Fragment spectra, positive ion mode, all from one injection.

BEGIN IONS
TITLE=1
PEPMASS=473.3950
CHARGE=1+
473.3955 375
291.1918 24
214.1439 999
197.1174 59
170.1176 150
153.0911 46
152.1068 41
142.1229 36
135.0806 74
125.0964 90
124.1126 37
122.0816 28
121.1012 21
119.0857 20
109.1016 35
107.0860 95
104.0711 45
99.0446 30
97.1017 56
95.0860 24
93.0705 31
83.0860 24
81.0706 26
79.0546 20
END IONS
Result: Candidate ion formulas, none certain: C26H53N2O5+ (96% of fragment height). Assuming C26H53N2O5+: fragments: 214.1439 C11H20NO3+, 197.1174 C11H17O3+, 170.1176 C9H16NO2+, 153.0911 C9H13O2+, 152.1068 C9H14NO+, 135.0806 C9H11O+, 125.0964 C8H13O+, 107.0860 C8H11+, 104.0711 C4H10NO2+, 97.1017 C7H13+. Retention 9.5 min.

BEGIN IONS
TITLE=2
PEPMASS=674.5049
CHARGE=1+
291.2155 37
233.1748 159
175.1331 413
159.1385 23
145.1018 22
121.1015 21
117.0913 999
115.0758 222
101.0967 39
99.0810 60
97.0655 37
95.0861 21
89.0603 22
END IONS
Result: Likely PPG (11), CC(O)COC(C)COC(C)COC(C)COC(C)COC(C)COC(C)COC(C)COC(C)COC(C)COC(C)CO (C33H68O12, [M+NH4]+). Class: Organooxygen compounds. (p = 0.71). Retention 9.5 min.
Candidates for C33H68O12 [M+NH4]+, with the chance of each: PPG (11), CC(O)COC(C)COC(C)COC(C)COC(C)COC(C)COC(C)COC(C)COC(C)COC(C)COC(C)CO: 0.71; not listed: 0.29
Fragment ions: 233.1748: C12H25O4+; 175.1331: C9H19O3+; 117.0913: C6H13O2+; 115.0758: C6H11O2+; 99.0810: C6H11O+

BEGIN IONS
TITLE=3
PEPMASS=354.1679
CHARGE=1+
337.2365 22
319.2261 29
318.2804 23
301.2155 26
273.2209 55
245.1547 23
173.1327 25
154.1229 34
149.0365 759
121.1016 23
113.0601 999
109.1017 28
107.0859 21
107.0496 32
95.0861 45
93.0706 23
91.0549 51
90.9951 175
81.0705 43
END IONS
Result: Candidate ion formulas, none certain: C14H29NO7P+ (81% of fragment height). Assuming C14H29NO7P+: fragments: 149.0365 C5H10O3P+, 113.0601 C6H9O2+, 95.0861 C7H11+, 91.0549 C7H7+, 81.0705 C6H9+. Retention 9.6 min.

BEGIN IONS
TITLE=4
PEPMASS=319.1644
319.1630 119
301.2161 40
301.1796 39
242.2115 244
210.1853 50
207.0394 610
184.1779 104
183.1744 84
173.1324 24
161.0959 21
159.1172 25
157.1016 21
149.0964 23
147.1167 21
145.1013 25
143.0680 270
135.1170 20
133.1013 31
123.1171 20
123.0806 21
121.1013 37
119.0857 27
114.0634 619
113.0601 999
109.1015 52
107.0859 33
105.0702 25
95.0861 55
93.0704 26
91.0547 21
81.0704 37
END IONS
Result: Fragments with one fitting formula: 113.0601 C6H9O2+, 109.1015 C8H13+, 95.0861 C7H11+. Retention 9.3 min.

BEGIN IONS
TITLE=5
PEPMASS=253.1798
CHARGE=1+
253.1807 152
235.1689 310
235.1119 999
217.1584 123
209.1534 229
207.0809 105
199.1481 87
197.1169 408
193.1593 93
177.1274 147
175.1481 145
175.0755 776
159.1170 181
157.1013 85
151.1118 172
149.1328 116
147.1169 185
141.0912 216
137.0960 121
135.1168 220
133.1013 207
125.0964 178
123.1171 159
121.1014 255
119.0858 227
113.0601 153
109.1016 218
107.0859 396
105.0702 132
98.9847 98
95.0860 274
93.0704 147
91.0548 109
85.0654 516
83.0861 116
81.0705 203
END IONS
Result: Likely formula C15H24O3 ([M+H]+, ion C15H25O3+). (p = 0.84). Retention 9.6 min.
Fragment ions: 253.1807: C15H25O3+ (precursor); 209.1534: C13H21O2+ (loss of C2H4O); 199.1481: C15H19+ (loss of 3 H2O); 197.1169: C11H17O3+ (loss of C4H8); 193.1593: C13H21O+ (loss of C2H4O2); 177.1274: C12H17O+ (loss of C3H8O2); 175.1481: C13H19+ (loss of C2H6O3); 159.1170: C12H15+ (loss of C3H10O3); 157.1013: C12H13+ (loss of C3H12O3); 151.1118: C10H15O+; 149.1328: C11H17+; 147.1169: C11H15+; 141.0912: C8H13O2+; 137.0960: C9H13O+; 135.1168: C10H15+; 133.1013: C10H13+; 125.0964: C8H13O+; 123.1171: C9H15+; 121.1014: C9H13+; 119.0858: C9H11+; 113.0601: C6H9O2+; 109.1016: C8H13+; 107.0859: C8H11+; 105.0702: C8H9+; 95.0860: C7H11+; 93.0704: C7H9+; 91.0548: C7H7+; 85.0654: C5H9O+; 83.0861: C6H11+; 81.0705: C6H9+

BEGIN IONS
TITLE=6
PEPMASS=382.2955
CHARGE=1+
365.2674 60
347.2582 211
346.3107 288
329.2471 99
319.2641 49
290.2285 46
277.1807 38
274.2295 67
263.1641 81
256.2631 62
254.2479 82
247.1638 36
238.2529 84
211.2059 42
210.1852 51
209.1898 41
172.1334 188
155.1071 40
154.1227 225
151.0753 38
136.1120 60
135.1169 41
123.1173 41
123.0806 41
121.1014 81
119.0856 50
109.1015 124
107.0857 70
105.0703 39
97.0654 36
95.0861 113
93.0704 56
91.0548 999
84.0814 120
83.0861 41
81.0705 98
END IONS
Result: Candidate ion formulas, none certain: C22H40NO4+ (70% of fragment height). Assuming C22H40NO4+: assigned ions: 347.2582 C22H35O3+, 319.2641 C21H35O2+, 254.2479 C16H32NO+, 238.2529 C16H32N+, 211.2059 C14H27O+, 210.1852 C13H24NO+, 209.1898 C14H25O+, 172.1334 C9H18NO2+, 154.1227 C9H16NO+, 136.1120 C9H14N+, 135.1169 C10H15+, 123.1173 C9H15+, 123.0806 C8H11O+, 121.1014 C9H13+, 119.0856 C9H11+, 109.1015 C8H13+, 107.0857 C8H11+, 95.0861 C7H11+, 93.0704 C7H9+, 91.0548 C7H7+, 84.0814 C5H10N+, 83.0861 C6H11+, 81.0705 C6H9+. Retention 9.8 min.

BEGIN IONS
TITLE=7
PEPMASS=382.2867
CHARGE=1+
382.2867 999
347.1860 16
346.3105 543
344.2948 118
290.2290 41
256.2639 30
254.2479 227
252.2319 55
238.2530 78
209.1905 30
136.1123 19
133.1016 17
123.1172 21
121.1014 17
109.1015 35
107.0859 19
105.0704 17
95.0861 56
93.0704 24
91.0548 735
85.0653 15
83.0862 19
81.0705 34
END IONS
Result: Precursor loses HCl to 346.3105. Fragments with one fitting formula: 95.0861 C7H11+, 91.0548 C7H7+. Commonly read as 91.0548 (benzyl or tropylium), though other structures fit. Retention 9.3 min.

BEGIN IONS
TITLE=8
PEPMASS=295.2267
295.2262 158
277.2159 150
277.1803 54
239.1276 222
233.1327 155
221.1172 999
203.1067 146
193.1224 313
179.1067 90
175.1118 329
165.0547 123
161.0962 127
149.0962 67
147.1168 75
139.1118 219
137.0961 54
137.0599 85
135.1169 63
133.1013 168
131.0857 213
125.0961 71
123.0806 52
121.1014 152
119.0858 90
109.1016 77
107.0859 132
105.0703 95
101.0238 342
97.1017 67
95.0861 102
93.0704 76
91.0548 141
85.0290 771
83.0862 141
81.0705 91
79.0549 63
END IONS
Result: Composition C18H31O3+; not identified further. A better scan would help confirm this. (p = 0.98). Retention 9.5 min.
Fragment ions: 295.2262: C18H31O3+ (precursor); 193.1224: C12H17O2+; 179.1067: C11H15O2+; 161.0962: C11H13O+; 149.0962: C10H13O+; 147.1168: C11H15+; 139.1118: C9H15O+; 137.0961: C9H13O+; 137.0599: C8H9O2+; 135.1169: C10H15+; 133.1013: C10H13+; 131.0857: C10H11+; 125.0961: C8H13O+; 123.0806: C8H11O+; 121.1014: C9H13+; 119.0858: C9H11+; 109.1016: C8H13+; 107.0859: C8H11+; 105.0703: C8H9+; 101.0238: C4H5O3+; 97.1017: C7H13+; 95.0861: C7H11+; 93.0704: C7H9+; 91.0548: C7H7+; 85.0290: C4H5O2+; 83.0862: C6H11+; 81.0705: C6H9+; 79.0549: C6H7+

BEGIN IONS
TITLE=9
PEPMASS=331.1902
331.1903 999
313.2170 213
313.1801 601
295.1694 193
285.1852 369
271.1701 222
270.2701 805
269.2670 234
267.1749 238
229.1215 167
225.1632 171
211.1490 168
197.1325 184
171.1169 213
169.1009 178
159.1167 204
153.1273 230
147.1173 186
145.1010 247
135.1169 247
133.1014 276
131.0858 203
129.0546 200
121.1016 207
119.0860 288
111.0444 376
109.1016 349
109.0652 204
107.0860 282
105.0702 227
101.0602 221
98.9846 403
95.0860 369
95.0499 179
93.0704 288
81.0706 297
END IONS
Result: Composition C20H27O4+; not identified further. (p = 0.99). Retention 9.6 min.
Fragment ions: 331.1903: C20H27O4+ (precursor); 313.1801: C20H25O3+ (loss of H2O); 295.1694: C20H23O2+ (loss of 2 H2O); 285.1852: C19H25O2+ (loss of CH2O2); 271.1701: C18H23O2+ (loss of C2H4O2); 267.1749: C19H23O+ (loss of CH2O2 + H2O); 211.1490: C16H19+; 197.1325: C15H17+; 171.1169: C13H15+; 169.1009: C13H13+; 159.1167: C12H15+; 153.1273: C10H17O+; 147.1173: C11H15+; 145.1010: C11H13+; 135.1169: C10H15+; 133.1014: C10H13+; 131.0858: C10H11+; 129.0546: C6H9O3+; 121.1016: C9H13+; 119.0860: C9H11+; 111.0444: C6H7O2+; 109.1016: C8H13+; 109.0652: C7H9O+; 107.0860: C8H11+; 105.0702: C8H9+; 101.0602: C5H9O2+; 95.0860: C7H11+; 95.0499: C6H7O+; 93.0704: C7H9+; 81.0706: C6H9+

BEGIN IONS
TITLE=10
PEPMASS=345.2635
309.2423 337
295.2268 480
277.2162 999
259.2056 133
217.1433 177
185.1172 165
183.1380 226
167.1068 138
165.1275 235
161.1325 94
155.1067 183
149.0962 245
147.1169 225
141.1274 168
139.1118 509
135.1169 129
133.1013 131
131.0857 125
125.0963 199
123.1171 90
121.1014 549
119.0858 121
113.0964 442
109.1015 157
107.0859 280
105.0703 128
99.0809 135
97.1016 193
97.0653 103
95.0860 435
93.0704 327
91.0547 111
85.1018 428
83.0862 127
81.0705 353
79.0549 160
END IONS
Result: A weak lead: FA 18:1;O3 methyl ester, C19H36O5, [M+H]+. (p = 0.54). Retention 9.4 min.
Fragment ions: 295.2268: C18H31O3+ (loss of CH6O2); 277.2162: C18H29O2+ (loss of CH8O3); 259.2056: C18H27O+ (loss of CH10O4); 217.1433: C11H21O4+; 185.1172: C10H17O3+; 183.1380: C11H19O2+; 167.1068: C10H15O2+; 165.1275: C11H17O+; 161.1325: C12H17+; 155.1067: C9H15O2+; 149.0962: C10H13O+; 147.1169: C11H15+; 141.1274: C9H17O+; 139.1118: C9H15O+; 135.1169: C10H15+; 133.1013: C10H13+; 131.0857: C10H11+; 125.0963: C8H13O+; 123.1171: C9H15+; 121.1014: C9H13+; 119.0858: C9H11+; 113.0964: C7H13O+; 109.1015: C8H13+; 107.0859: C8H11+; 105.0703: C8H9+; 99.0809: C6H11O+; 97.1016: C7H13+; 97.0653: C6H9O+; 95.0860: C7H11+; 93.0704: C7H9+; 91.0547: C7H7+; 85.1018: C6H13+; 83.0862: C6H11+; 81.0705: C6H9+; 79.0549: C6H7+

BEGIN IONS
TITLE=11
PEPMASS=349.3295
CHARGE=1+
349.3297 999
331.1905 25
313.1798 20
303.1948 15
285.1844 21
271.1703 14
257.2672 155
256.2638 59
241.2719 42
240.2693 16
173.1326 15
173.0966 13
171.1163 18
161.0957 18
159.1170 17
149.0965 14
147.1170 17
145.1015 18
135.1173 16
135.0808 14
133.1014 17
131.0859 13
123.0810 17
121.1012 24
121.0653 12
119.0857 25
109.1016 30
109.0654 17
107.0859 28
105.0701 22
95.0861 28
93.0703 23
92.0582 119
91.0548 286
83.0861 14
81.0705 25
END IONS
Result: Likely formula C23H42NO ([M]+, ion C23H42NO+). Class: Benzene and substituted derivatives. The selected precursor is its M+1 isotope peak. (p = 0.80). Retention 9.3 min.

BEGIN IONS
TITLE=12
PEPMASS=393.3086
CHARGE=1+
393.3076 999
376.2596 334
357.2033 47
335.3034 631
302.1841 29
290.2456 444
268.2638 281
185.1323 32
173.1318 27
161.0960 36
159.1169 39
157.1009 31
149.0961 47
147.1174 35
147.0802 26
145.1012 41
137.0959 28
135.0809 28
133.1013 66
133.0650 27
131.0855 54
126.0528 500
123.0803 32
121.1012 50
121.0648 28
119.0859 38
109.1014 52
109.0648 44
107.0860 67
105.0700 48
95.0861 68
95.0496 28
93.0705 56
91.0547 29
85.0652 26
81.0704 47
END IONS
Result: Fragments with one fitting formula: 159.1169 C12H15+, 149.0961 C10H13O+, 147.1174 C11H15+, 145.1012 C11H13+, 133.1013 C10H13+, 131.0855 C10H11+, 121.1012 C9H13+, 119.0859 C9H11+, 109.1014 C8H13+, 109.0648 C7H9O+, 107.0860 C8H11+, 105.0700 C8H9+, 95.0861 C7H11+, 93.0705 C7H9+, 81.0704 C6H9+. Retention 9.5 min.

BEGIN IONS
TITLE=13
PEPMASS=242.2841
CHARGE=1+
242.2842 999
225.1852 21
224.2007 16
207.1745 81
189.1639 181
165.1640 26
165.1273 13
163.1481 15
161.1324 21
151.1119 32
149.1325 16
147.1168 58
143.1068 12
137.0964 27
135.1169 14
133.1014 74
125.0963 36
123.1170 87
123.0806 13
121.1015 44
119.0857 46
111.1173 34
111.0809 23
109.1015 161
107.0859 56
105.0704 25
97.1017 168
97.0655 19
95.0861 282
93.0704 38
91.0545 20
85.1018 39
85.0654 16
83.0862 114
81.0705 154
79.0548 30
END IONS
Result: Ion formula probably C16H36N+. Retention 9.7 min.

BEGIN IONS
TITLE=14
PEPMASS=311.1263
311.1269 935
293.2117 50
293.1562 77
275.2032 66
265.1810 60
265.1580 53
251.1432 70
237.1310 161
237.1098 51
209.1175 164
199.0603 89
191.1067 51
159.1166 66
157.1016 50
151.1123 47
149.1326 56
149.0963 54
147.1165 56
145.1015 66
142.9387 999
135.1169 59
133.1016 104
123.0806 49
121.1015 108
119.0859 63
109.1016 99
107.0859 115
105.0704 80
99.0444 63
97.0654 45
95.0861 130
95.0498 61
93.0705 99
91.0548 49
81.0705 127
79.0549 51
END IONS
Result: Fragments with one fitting formula: 149.1326 C11H17+, 149.0963 C10H13O+, 145.1015 C11H13+, 135.1169 C10H15+, 133.1016 C10H13+, 121.1015 C9H13+, 119.0859 C9H11+, 109.1016 C8H13+, 107.0859 C8H11+, 105.0704 C8H9+, 99.0444 C5H7O2+, 95.0861 C7H11+, 95.0498 C6H7O+, 93.0705 C7H9+, 81.0705 C6H9+, 79.0549 C6H7+. Retention 9.5 min.

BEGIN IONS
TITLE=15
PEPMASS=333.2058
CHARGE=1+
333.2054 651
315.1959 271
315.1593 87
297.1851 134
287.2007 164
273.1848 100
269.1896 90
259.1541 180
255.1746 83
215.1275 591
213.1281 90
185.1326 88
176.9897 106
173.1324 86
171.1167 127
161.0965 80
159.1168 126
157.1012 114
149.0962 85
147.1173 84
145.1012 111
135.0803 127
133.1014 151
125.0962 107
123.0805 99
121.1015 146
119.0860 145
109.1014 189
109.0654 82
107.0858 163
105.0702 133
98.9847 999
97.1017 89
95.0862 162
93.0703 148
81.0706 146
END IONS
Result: Composition C20H29O4+; not identified further. (p = 1.00). Retention 9.3 min.
Fragment ions: 333.2054: C20H29O4+ (precursor); 315.1959: C20H27O3+ (loss of H2O); 297.1851: C20H25O2+ (loss of 2 H2O); 287.2007: C19H27O2+ (loss of CH2O2); 273.1848: C18H25O2+ (loss of C2H4O2); 255.1746: C18H23O+ (loss of C2H6O3); 213.1281: C15H17O+; 185.1326: C14H17+; 173.1324: C13H17+; 171.1167: C13H15+; 161.0965: C11H13O+; 159.1168: C12H15+; 157.1012: C12H13+; 149.0962: C10H13O+; 147.1173: C11H15+; 145.1012: C11H13+; 135.0803: C9H11O+; 133.1014: C10H13+; 125.0962: C8H13O+; 123.0805: C8H11O+; 121.1015: C9H13+; 119.0860: C9H11+; 109.1014: C8H13+; 109.0654: C7H9O+; 107.0858: C8H11+; 105.0702: C8H9+; 97.1017: C7H13+; 95.0862: C7H11+; 93.0703: C7H9+; 81.0706: C6H9+

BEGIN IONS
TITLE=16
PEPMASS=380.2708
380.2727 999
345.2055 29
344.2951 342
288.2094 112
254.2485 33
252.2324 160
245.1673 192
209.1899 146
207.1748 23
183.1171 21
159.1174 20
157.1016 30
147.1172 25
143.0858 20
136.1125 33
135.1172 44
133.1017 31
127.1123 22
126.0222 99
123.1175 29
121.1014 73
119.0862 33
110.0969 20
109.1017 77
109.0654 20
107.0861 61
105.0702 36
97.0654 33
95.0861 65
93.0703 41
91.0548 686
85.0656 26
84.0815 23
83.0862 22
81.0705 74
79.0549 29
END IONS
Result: Precursor loses HCl to 344.2951. Fragments with one fitting formula: 135.1172 C10H15+, 121.1014 C9H13+, 109.1017 C8H13+, 107.0861 C8H11+, 105.0702 C8H9+, 95.0861 C7H11+, 93.0703 C7H9+, 91.0548 C7H7+, 81.0705 C6H9+. Commonly read as 91.0548 (benzyl or tropylium), though other structures fit. Retention 9.6 min.

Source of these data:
Source given for the study: environmental samples
Acquired on: Q Exactive
Preparation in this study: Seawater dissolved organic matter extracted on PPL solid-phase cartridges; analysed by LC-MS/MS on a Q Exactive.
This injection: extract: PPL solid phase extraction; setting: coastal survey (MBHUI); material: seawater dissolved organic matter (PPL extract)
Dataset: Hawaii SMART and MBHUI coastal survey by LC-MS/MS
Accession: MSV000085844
